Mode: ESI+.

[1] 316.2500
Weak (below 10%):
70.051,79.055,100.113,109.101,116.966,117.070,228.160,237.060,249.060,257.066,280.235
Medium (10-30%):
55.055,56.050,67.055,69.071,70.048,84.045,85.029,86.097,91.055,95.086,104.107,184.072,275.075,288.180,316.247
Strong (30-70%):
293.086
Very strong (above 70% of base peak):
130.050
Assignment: The ion is C17H34NO4+. A better scan would help confirm this. Retention time: 4.9 min.
Fragment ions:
  316.247 C17H34NO4+ precursor
  228.160 C12H22NO3+ loss of C5H12O
  130.050 C5H8NO3+
  117.070 C9H9+
  109.101 C8H13+
  104.107 C5H14NO+
  100.113 C6H14N+
  95.086 C7H11+
  91.055 C7H7+
  86.097 C5H12N+
  85.029 C4H5O2+
  84.045 C4H6NO+
  79.055 C6H7+
  69.071 C5H9+
  67.055 C5H7+
  56.050 C3H6N+
  55.055 C4H7+

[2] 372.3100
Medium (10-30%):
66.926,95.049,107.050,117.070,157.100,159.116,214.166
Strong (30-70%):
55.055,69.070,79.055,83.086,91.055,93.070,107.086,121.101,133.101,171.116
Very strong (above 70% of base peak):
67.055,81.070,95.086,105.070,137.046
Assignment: The ion is C21H42NO4+. A better scan would help confirm this. Retention time: 4.9 min.
Fragment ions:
  171.116 C13H15+
  159.116 C12H15+
  157.100 C12H13+
  133.101 C10H13+
  121.101 C9H13+
  117.070 C9H9+
  107.086 C8H11+
  107.050 C7H7O+
  105.070 C8H9+
  95.086 C7H11+
  95.049 C6H7O+
  93.070 C7H9+
  91.055 C7H7+
  83.086 C6H11+
  81.070 C6H9+
  79.055 C6H7+
  69.070 C5H9+
  67.055 C5H7+
  55.055 C4H7+

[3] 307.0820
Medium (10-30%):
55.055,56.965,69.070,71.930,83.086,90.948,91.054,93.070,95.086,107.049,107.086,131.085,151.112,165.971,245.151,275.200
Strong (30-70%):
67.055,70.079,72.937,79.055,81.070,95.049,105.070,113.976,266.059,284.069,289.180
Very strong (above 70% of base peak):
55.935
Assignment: Fragments with one fitting formula: 107.086 C8H11+, 105.070 C8H9+, 95.086 C7H11+, 93.070 C7H9+, 91.054 C7H7+, 83.086 C6H11+, 81.070 C6H9+, 79.055 C6H7+, 69.070 C5H9+, 67.055 C5H7+, 55.055 C4H7+. Commonly read as 91.054 (benzyl or tropylium), though other structures fit. Retention time: 4.9 min.

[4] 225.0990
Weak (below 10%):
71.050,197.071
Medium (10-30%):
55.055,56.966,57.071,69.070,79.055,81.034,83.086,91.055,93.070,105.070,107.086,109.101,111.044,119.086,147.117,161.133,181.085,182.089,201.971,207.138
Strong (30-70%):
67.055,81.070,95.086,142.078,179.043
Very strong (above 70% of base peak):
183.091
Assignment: Fragments with one fitting formula: 119.086 C9H11+, 107.086 C8H11+, 105.070 C8H9+, 95.086 C7H11+, 93.070 C7H9+, 91.055 C7H7+, 83.086 C6H11+, 81.070 C6H9+, 79.055 C6H7+, 69.070 C5H9+, 67.055 C5H7+, 57.071 C4H9+, 55.055 C4H7+. Commonly read as 91.055 (benzyl or tropylium), though other structures fit. Retention time: 4.9 min.

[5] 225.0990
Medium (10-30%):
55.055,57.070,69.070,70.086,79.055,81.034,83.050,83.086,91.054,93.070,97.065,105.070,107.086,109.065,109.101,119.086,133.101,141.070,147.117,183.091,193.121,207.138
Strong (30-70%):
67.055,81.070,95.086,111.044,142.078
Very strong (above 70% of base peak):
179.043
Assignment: Fragments with one fitting formula: 107.086 C8H11+, 105.070 C8H9+, 95.086 C7H11+, 93.070 C7H9+, 91.054 C7H7+, 83.086 C6H11+, 81.070 C6H9+, 79.055 C6H7+, 69.070 C5H9+, 67.055 C5H7+, 57.070 C4H9+, 55.055 C4H7+. Commonly read as 91.054 (benzyl or tropylium), though other structures fit. Retention time: 4.9 min.

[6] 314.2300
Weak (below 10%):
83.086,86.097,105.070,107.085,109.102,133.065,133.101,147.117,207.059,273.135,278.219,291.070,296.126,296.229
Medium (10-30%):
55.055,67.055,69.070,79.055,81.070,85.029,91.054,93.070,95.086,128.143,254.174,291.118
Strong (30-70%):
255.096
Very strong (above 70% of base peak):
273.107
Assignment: Fragments with one fitting formula: 128.143 C8H18N+, 105.070 C8H9+, 95.086 C7H11+, 93.070 C7H9+, 91.054 C7H7+, 86.097 C5H12N+, 85.029 C4H5O2+, 81.070 C6H9+, 79.055 C6H7+, 69.070 C5H9+, 67.055 C5H7+, 55.055 C4H7+. Retention time: 4.9 min.

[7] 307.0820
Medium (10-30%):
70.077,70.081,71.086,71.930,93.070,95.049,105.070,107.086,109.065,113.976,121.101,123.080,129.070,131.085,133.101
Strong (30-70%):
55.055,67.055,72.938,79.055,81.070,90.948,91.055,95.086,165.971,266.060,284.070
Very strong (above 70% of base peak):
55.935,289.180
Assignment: Tentative composition C15H15O7+. The call may need more than this one scan. Retention time: 4.9 min.

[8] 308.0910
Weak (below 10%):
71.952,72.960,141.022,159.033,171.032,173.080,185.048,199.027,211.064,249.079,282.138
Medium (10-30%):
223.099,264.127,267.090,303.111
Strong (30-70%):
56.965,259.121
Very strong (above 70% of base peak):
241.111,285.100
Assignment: Likely metal adduct ion. Retention time: 4.9 min.

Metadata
Species: Papio
Instrument: Q Exactive
Preparation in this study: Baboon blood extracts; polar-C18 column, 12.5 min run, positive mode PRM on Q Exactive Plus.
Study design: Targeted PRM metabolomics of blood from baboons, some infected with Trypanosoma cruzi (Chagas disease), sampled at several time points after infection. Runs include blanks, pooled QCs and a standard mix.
Material: blood
Method: polar-C18, positive PRM, Q Exactive Plus
Data set: Massive UTEP BB Pos PRM 04192019
Repository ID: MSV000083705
